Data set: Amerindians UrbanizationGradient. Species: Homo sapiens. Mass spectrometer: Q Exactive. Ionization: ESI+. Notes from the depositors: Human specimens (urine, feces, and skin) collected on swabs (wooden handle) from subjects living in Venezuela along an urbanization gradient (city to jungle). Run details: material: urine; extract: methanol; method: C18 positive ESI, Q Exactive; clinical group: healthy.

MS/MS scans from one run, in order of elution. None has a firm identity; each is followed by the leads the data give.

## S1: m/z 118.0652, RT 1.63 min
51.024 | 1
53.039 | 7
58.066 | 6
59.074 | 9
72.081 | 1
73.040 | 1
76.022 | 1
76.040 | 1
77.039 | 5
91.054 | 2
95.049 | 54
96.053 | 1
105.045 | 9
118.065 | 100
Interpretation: Tentative composition C8H8N+.

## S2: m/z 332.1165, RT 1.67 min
85.029 | 29 <C4H5O2+>
91.054 | 25 <C7H7+>
105.034 | 76 <C7H5O+>
105.070 | 49 <C8H9+>
106.037 | 9
119.086 | 62 <C9H11+>
123.080 | 11 <C8H11O+>
129.070 | 15 <C10H9+>
133.065 | 12 <C9H9O+>
147.081 | 93 <C10H11O+>
149.096 | 35 <C10H13O+>
151.076 | 29 <C9H11O2+>
155.070 | 10 <C8H11O3+>
156.102 | 10 <C8H14NO2+>
165.091 | 100 <C10H13O2+>
175.076 | 24 <C11H11O2+>
179.053 | 12 <C10H11OS+>
180.066 | 11 <C9H10NO3+>
183.048 | 9 <C9H11O2S+>
193.086 | 57 <C11H13O3+>
197.063 | 10 <C10H13O2S+>
211.097 | 20 <C11H15O4+>
228.123 | 9 <C11H18NO4+>
259.075 | 18
268.100 | 12 <C13H18NO3S+>
277.086 | 12
315.090 | 12 <C14H19O6S+>
332.116 | 60 <C14H22NO6S+ (precursor)>
Interpretation: Ion C14H22NO6S+, likely [M+H]+ of C14H21NO6S; structure open. Class: Carboxylic acids and derivatives.

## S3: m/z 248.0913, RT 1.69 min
56.050 | 1
57.070 | 1
60.081 | 3
83.061 | 3
84.045 | 55 <C4H6NO+>
85.029 | 27 <C4H5O2+>
86.032 | 13
87.033 | 2
91.054 | 31 <C7H7+>
92.058 | 2
101.071 | 2
102.055 | 18 <C4H8NO2+>
129.066 | 5
130.050 | 100 <C5H8NO3+>
131.054 | 2
136.076 | 30 <C8H10NO+>
137.079 | 4
187.097 | 1
188.100 | 4
189.101 | 1
220.097 | 1
Interpretation: [M+H-H2O]+ of C13H15NO5; a weak lead is N-Phenylacetylglutamic acid, O=C(O)CCC(NC(=O)Cc1ccccc1)C(=O)O or something close to it. Class: Carboxylic acids and derivatives.
Possible structures for C13H15NO5 [M+H-H2O]+ (probability): 0.44 N-Phenylacetylglutamic acid, O=C(O)CCC(NC(=O)Cc1ccccc1)C(=O)O | 0.56 other

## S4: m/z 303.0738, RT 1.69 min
60.081 | 14 <C3H10N+>
81.070 | 20 <C6H9+>
84.044 | 3
85.029 | 100 <C4H5O2+>
86.032 | 5
95.086 | 38 <C7H11+>
96.089 | 5
97.065 | 2
99.081 | 2
122.027 | 1
123.081 | 21 <C8H11O+>
130.050 | 6 <C5H8NO3+ (*C(CCC(N)=O)C(=O)O)>
141.091 | 25 <C8H13O2+>
142.095 | 2
144.102 | 5 <C7H14NO2+>
172.043 | 10
197.075 | 4
215.085 | 7
225.112 | 8
226.116 | 3
243.123 | 5
244.028 | 9
245.097 | 2
257.096 | 4
261.090 | 4
268.028 | 5
286.039 | 5
303.074 | 52 <C13H16KN2O4+ (precursor)>
Interpretation: Likely Phenylacetylglutamine, NC(=O)CCC(NC(=O)Cc1ccccc1)C(=O)O (C13H16N2O4, [M+K]+). Class: Carboxylic acids and derivatives. This ion alone may not settle the call.

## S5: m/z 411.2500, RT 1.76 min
70.066 | 1
72.045 | 2
81.070 | 2
84.081 | 1
99.081 | 1
100.076 | 100 <C5H10NO+>
101.079 | 3
129.102 | 2
130.050 | 2
136.076 | 1
147.076 | 2
169.134 | 75 <C9H17N2O+>
170.137 | 4
178.086 | 2
199.096 | 1
201.126 | 1
218.080 | 1
235.108 | 2
236.092 | 1
237.123 | 1
255.134 | 2
269.150 | 2
294.170 | 4
375.226 | 1
393.239 | 27 <C21H33N2O5+>
394.242 | 3
411.250 | 26 <C21H35N2O6+ (precursor)>
Interpretation: Tentative composition C21H35N2O6+.

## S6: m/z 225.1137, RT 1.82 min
67.055 | 10
71.050 | 8
79.055 | 9 <C6H7+>
81.070 | 7 <C6H9+>
91.054 | 20 <C7H7+>
95.049 | 15 <C6H7O+>
105.070 | 16 <C8H9+>
107.049 | 16 <C7H7O+>
111.044 | 10 <C6H7O2+>
113.060 | 14 <C6H9O2+>
117.070 | 8 <C9H9+>
119.086 | 29 <C9H11+>
121.065 | 7 <C8H9O+>
125.060 | 13 <C7H9O2+>
133.101 | 19 <C10H13+>
143.053 | 8
143.086 | 13 <C11H11+>
147.081 | 29 <C10H11O+>
149.024 | 100
150.027 | 20
161.096 | 60 <C11H13O+>
162.091 | 31
165.091 | 18 <C10H13O2+>
168.077 | 35
171.081 | 8 <C12H11O+>
179.107 | 18 <C11H15O2+>
189.091 | 31 <C12H13O2+>
207.101 | 24 <C12H15O3+>
Interpretation: Ion C12H17O4+, likely [M+H]+ of C12H16O4; structure open.

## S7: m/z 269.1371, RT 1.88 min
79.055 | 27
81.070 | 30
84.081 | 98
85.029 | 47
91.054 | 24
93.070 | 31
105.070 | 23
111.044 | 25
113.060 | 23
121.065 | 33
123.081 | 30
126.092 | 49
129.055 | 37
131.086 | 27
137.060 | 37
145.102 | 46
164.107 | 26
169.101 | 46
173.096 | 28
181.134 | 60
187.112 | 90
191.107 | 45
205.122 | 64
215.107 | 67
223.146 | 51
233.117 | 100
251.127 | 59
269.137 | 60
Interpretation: Neutral losses: H2O to 251.127, 2 H2O to 233.117. Low-mass fragments fit 169.101 C13H13+, 145.102 C11H13+, 131.086 C10H11+, 126.092 C7H12NO+, 111.044 C6H7O2+, 105.070 C8H9+, 93.070 C7H9+, 91.054 C7H7+, 85.029 C4H5O2+, 84.081 C5H10N+, 81.070 C6H9+, 79.055 C6H7+. Formula: undetermined. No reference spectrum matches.

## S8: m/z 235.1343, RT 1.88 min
79.055 | 20 <C6H7+>
81.070 | 29 <C6H9+>
83.049 | 22 <C5H7O+>
91.054 | 47 <C7H7+>
93.070 | 30 <C7H9+>
101.060 | 34 <C5H9O2+>
105.070 | 27 <C8H9+>
111.044 | 54 <C6H7O2+>
117.070 | 21 <C9H9+>
119.086 | 25 <C9H11+>
129.055 | 22 <C6H9O3+>
129.070 | 30 <C10H9+>
135.081 | 36 <C9H11O+>
143.086 | 27 <C11H11+>
153.091 | 33 <C9H13O2+>
155.071 | 56 <C8H11O3+>
157.101 | 39 <C12H13+>
161.096 | 43 <C11H13O+>
163.076 | 40 <C10H11O2+>
171.117 | 51 <C13H15+>
173.081 | 79
175.112 | 54 <C12H15O+>
189.128 | 43 <C13H17O+>
199.095 | 25
199.111 | 36 <C14H15O+>
217.106 | 33
217.122 | 76 <C14H17O2+>
235.132 | 100 <C14H19O3+ (precursor)>
Interpretation: Composition C14H19O3+; not identified further. This scan alone may not settle the call.

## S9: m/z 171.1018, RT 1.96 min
55.055 | 22 <C4H7+>
57.034 | 14 <C3H5O+>
67.055 | 14 <C5H7+>
69.070 | 22 <C5H9+>
71.050 | 100 <C4H7O+>
79.055 | 32 <C6H7+>
81.070 | 22 <C6H9+>
83.086 | 19 <C6H11+>
84.045 | 13
89.071 | 17
93.070 | 21 <C7H9+>
95.013 | 30
95.086 | 14 <C7H11+>
97.065 | 99 <C6H9O+>
97.101 | 13 <C7H13+>
107.049 | 13 <C7H7O+>
107.086 | 50 <C8H11+>
111.044 | 18 <C6H7O2+>
111.081 | 60 <C7H11O+>
124.039 | 13
125.060 | 14 <C7H9O2+>
125.096 | 30 <C8H13O+>
130.050 | 14
135.080 | 12 <C9H11O+>
150.044 | 16
152.070 | 13
153.091 | 21 <C9H13O2+>
171.102 | 32 <C9H15O3+ (precursor)>
Interpretation: Ion C9H15O3+, likely [M+H]+ of C9H14O3; structure open.

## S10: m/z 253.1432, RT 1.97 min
79.055 | 9 <C6H7+>
81.070 | 20 <C6H9+>
91.054 | 10 <C7H7+>
93.070 | 10 <C7H9+>
97.065 | 9 <C6H9O+>
105.034 | 10 <C7H5O+>
105.070 | 10 <C8H9+>
109.065 | 15 <C7H9O+>
119.086 | 10 <C9H11+>
121.065 | 11 <C8H9O+>
123.081 | 14 <C8H11O+>
133.101 | 10 <C10H13+>
135.081 | 8 <C9H11O+>
145.029 | 42
146.032 | 8
151.076 | 8 <C9H11O2+>
157.101 | 10 <C12H13+>
161.096 | 11 <C11H13O+>
163.075 | 12 <C10H11O2+>
171.117 | 12 <C13H15+>
175.112 | 13 <C12H15O+>
177.055 | 100
178.058 | 26
189.128 | 15 <C13H17O+>
199.112 | 8 <C14H15O+>
217.123 | 27 <C14H17O2+>
235.133 | 30 <C14H19O3+>
253.144 | 13 <C14H21O4+ (precursor)>
Interpretation: Ion C14H21O4+, likely [M+H]+ of C14H20O4; structure open.

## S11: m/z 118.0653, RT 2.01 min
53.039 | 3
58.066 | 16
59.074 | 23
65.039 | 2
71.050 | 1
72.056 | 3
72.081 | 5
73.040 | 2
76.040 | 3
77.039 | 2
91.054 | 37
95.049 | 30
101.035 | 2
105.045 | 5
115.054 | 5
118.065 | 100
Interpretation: Composition C8H8N+; not identified further. May be an in-source fragment.

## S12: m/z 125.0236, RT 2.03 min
50.016 | 1
53.039 | 1
55.018 | 1
55.055 | 2
67.055 | 1
69.034 | 24 <C4H5O+>
69.070 | 2
79.018 | 100 <C5H3O+>
79.055 | 6
80.021 | 3
81.015 | 1
81.034 | 3
81.070 | 4
82.073 | 1
83.049 | 2
84.960 | 4
97.029 | 63 <C5H5O2+>
97.065 | 2
98.032 | 2
107.086 | 1
125.024 | 75 <C6H5O3+ (precursor)>
Interpretation: Ion C6H5O3+, likely [M+H]+ of C6H4O3; structure open.
Possible structures for C6H4O3 [M+H]+ (probability): 0.03 2,5-Furandicarboxaldehyde, O=Cc1ccc(C=O)o1 | 0.03 6-oxopyran-3-carbaldehyde, O=Cc1ccc(=O)oc1 | 0.03 2-(5-oxofuran-2-ylidene)acetaldehyde, O=CC=C1C=CC(=O)O1 | 0.03 7,8-dioxabicyclo[4.2.0]octa-1,3,5-trien-2-ol, Oc1cccc2ooc12 | 0.88 other

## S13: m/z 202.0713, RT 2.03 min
59.050 | 9 <C3H7O+>
67.055 | 7 <C5H7+>
71.050 | 8 <C4H7O+>
79.055 | 15 <C6H7+>
81.070 | 6 <C6H9+>
85.029 | 5 <C4H5O2+>
91.054 | 7 <C7H7+>
93.070 | 14 <C7H9+>
95.086 | 44 <C7H11+>
96.089 | 6
97.065 | 8 <C6H9O+>
107.086 | 13
109.101 | 15
119.086 | 31
121.101 | 6
123.081 | 7
125.024 | 100 <C6H5O3+>
137.096 | 50
138.100 | 9
141.055 | 11 <C7H9O3+>
141.091 | 8
147.081 | 8
149.096 | 8
155.107 | 37
156.111 | 5
165.091 | 10
167.107 | 7
183.102 | 7
Interpretation: Ion C8H12NO5+, likely [M+NH4]+ of C8H8O5; structure open.
Possible structures for C8H8O5 [M+NH4]+ (probability): 0.13 5-acetoxymethyl-2-furancarboxylic acid, CC(=O)OCc1ccc(C(=O)O)o1 | 0.87 other

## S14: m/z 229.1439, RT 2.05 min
55.055 | 33 <C4H7+>
67.055 | 43 <C5H7+>
69.070 | 34 <C5H9+>
71.050 | 61 <C4H7O+>
81.070 | 56 <C6H9+>
83.086 | 63 <C6H11+>
85.065 | 33 <C5H9O+>
91.054 | 44 <C7H7+>
93.070 | 50 <C7H9+>
95.086 | 26 <C7H11+>
105.070 | 38 <C8H9+>
107.086 | 30 <C8H11+>
109.065 | 50 <C7H9O+>
109.101 | 32 <C8H13+>
111.081 | 28 <C7H11O+>
119.086 | 38 <C9H11+>
130.050 | 27
132.077 | 91
133.101 | 100 <C10H13+>
137.060 | 33
144.045 | 29
147.117 | 83 <C11H15+>
151.112 | 47 <C10H15O+>
155.070 | 29 <C8H11O3+>
169.123 | 72 <C10H17O2+>
175.112 | 46 <C12H15O+>
193.123 | 54 <C12H17O2+>
211.133 | 44 <C12H19O3+>
Interpretation: Ion C12H21O4+, likely [M+H]+ of C12H20O4; structure open.

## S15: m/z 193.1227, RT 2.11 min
67.055 | 6 <C5H7+>
69.070 | 9 <C5H9+>
79.055 | 6 <C6H7+>
81.070 | 8 <C6H9+>
91.054 | 25 <C7H7+>
93.070 | 13 <C7H9+>
95.049 | 7 <C6H7O+>
105.034 | 100 <C7H5O+>
105.070 | 30 <C8H9+>
107.049 | 6 <C7H7O+>
107.086 | 6 <C8H11+>
109.065 | 6 <C7H9O+>
111.081 | 6 <C7H11O+>
117.070 | 7 <C9H9+>
119.086 | 25 <C9H11+>
129.070 | 6 <C10H9+>
131.086 | 11 <C10H11+>
133.065 | 20 <C9H9O+>
133.101 | 82 <C10H13+>
135.081 | 9 <C9H11O+>
146.060 | 35
147.063 | 7
147.081 | 16 <C10H11O+>
147.117 | 29 <C11H15+>
157.102 | 7 <C12H13+>
175.075 | 5
175.112 | 25 <C12H15O+>
193.123 | 27 <C12H17O2+ (precursor)>
Interpretation: [M+H-H2O]+ of C12H18O3; probably Jasmonic acid, CCC=CCC1C(=O)CCC1CC(=O)O or a near isomer.
Possible structures for C12H18O3 [M+H-H2O]+ (probability): 0.22 Jasmonic acid, CCC=CCC1C(=O)CCC1CC(=O)O | 0.78 other

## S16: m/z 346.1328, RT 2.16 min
60.081 | 13 <C3H10N+>
67.055 | 19 <C5H7+>
76.022 | 19 <C2H6NS+>
79.055 | 17 <C6H7+>
81.070 | 31 <C6H9+>
83.049 | 14 <C5H7O+>
85.029 | 28 <C4H5O2+>
91.054 | 27 <C7H7+>
99.081 | 19 <C6H11O+>
105.070 | 17 <C8H9+>
107.086 | 17 <C8H11+>
117.070 | 16 <C9H9+>
119.086 | 46 <C9H11+>
122.027 | 81 <C3H8NO2S+>
125.096 | 31 <C8H13O+>
133.101 | 67 <C10H13+>
143.086 | 18 <C11H11+>
143.107 | 28 <C8H15O2+>
147.081 | 15 <C10H11O+>
161.096 | 95 <C11H13O+>
163.112 | 25 <C11H15O+>
165.091 | 14 <C10H13O2+>
169.086 | 13 <C9H13O3+>
179.107 | 63 <C11H15O2+>
189.091 | 62 <C12H13O2+>
207.102 | 74 <C12H15O3+>
242.139 | 17 <C12H20NO4+>
346.133 | 100 <C15H24NO6S+ (precursor)>
Interpretation: Ion C15H24NO6S+, likely [M+H]+ of C15H23NO6S; structure open.

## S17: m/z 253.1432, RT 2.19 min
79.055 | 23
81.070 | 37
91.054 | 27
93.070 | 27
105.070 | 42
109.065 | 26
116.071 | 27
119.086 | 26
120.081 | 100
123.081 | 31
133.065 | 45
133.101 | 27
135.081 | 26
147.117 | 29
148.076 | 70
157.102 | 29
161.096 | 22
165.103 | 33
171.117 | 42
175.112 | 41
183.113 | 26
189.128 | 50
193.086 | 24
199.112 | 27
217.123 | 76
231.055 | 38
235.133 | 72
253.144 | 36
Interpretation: Neutral losses: H2O to 235.133, 2 H2O to 217.123, 3 H2O to 199.112, CH2O2 + H2O to 189.128. Low-mass fragments fit 147.117 C11H15+, 135.081 C9H11O+, 133.101 C10H13+, 123.081 C8H11O+, 120.081 C8H10N+, 119.086 C9H11+, 116.071 C5H10NO2+, 109.065 C7H9O+, 105.070 C8H9+, 93.070 C7H9+, 91.054 C7H7+, 81.070 C6H9+, 79.055 C6H7+. Formula: undetermined. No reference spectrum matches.

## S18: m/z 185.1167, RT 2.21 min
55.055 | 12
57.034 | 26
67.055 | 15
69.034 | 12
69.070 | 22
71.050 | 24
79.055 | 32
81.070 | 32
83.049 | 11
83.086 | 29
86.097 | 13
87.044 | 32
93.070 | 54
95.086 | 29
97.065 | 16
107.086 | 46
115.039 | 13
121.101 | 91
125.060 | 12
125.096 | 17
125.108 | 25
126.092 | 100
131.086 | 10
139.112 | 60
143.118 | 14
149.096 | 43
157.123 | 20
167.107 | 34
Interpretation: Neutral losses: H2O to 167.107, 2 H2O to 149.096, CH2O2 to 139.112, CH2O2 + H2O to 121.101. Low-mass fragments fit 157.123 C9H17O2+, 143.118 C7H15N2O+, 139.112 C9H15O+, 126.092 C7H12NO+, 125.108 C7H13N2+, 125.096 C8H13O+, 125.060 C7H9O2+, 121.101 C9H13+, 115.039 C5H7O3+, 107.086 C8H11+, 97.065 C6H9O+, 95.086 C7H11+, 93.070 C7H9+, 87.044 C4H7O2+, 83.086 C6H11+, 83.049 C5H7O+, 81.070 C6H9+, 79.055 C6H7+, 71.050 C4H7O+, 69.070 C5H9+, 69.034 C4H5O+, 67.055 C5H7+, 57.034 C3H5O+, 55.055 C4H7+. Formula: undetermined. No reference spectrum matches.

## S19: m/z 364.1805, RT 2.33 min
71.050 | 29 <C4H7O+>
81.070 | 31 <C6H9+>
93.070 | 51 <C7H9+>
95.086 | 24 <C7H11+>
97.065 | 48 <C6H9O+>
105.070 | 25 <C8H9+>
107.086 | 47 <C8H11+>
109.101 | 41 <C8H13+>
111.081 | 23 <C7H11O+>
113.060 | 23 <C6H9O2+>
119.086 | 24 <C9H11+>
121.101 | 28 <C9H13+>
122.027 | 99 <C3H8NO2S+>
126.022 | 45 <C2H8NO3S+>
133.101 | 40 <C10H13+>
135.117 | 30 <C10H15+>
141.128 | 59 <C9H17O+>
147.117 | 29 <C11H15+>
153.091 | 83 <C9H13O2+>
161.133 | 34 <C12H17+>
169.122 | 79 <C10H17O2+>
171.102 | 53 <C9H15O3+>
171.117 | 36 <C13H15+>
207.138 | 100 <C13H19O2+>
225.149 | 73 <C13H21O3+>
328.157 | 40 <C16H26NO4S+>
346.169 | 67 <C16H28NO5S+>
364.179 | 40 <C16H30NO6S+ (precursor)>
Interpretation: Tentative composition C16H30NO6S+.
